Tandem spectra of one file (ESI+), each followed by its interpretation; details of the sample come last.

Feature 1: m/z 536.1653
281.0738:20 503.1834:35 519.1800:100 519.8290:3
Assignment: Likely siloxane background ion. This scan alone may not settle the call. (p = 0.93). Retention 9.2 min.

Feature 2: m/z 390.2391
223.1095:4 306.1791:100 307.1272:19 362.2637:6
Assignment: Ion formula probably C21H32N3O4+. This scan alone may not settle the call. (p = 0.90). Retention 12.2 min.
Assigned peaks: 306.1791: C16H24N3O3+ (loss of C5H8O)

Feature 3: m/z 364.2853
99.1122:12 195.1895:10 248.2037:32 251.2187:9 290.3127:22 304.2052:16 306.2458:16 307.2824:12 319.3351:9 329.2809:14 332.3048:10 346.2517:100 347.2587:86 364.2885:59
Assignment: Ion formula probably C22H38NO3+. (p = 0.59). Retention 12.0 min.
Assigned peaks: 346.2517: C22H34O3+•; 347.2587: C22H35O3+ (loss of NH3)

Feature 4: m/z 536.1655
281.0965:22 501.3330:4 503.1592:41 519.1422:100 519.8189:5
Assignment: Likely siloxane background ion. This scan alone may not settle the call. (p = 0.93). Retention 11.3 min.

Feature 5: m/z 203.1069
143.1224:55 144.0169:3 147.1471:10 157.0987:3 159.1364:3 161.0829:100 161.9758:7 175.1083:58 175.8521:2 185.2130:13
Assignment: The ion is C13H15O2+. This scan alone may not settle the call. Much of the strong signal is not assigned to this ion. Retention 12.0 min.

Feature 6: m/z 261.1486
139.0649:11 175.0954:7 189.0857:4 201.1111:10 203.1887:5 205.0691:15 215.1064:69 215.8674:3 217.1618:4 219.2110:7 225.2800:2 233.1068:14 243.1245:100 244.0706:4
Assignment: The ion is C16H21O3+. This scan alone may not settle the call. Much of the strong signal is not assigned to this ion. Retention 9.8 min.

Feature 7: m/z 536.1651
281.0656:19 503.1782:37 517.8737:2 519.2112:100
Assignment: Likely siloxane background ion. This scan alone may not settle the call. (p = 0.93). Retention 12.4 min.

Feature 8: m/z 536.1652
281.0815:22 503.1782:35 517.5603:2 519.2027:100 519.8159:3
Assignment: Likely siloxane background ion. This scan alone may not settle the call. (p = 0.93). Retention 10.3 min.

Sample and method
Sample origin: Homo sapiens
Acquired on: LTQ Orbitrap Velos
Sample metadata: method: lipidomics LC-MS/MS, HSST3 column, positive mode; material: primary lung fibroblasts; treatment: icMERS-CoV infection; time: 0 h
Title: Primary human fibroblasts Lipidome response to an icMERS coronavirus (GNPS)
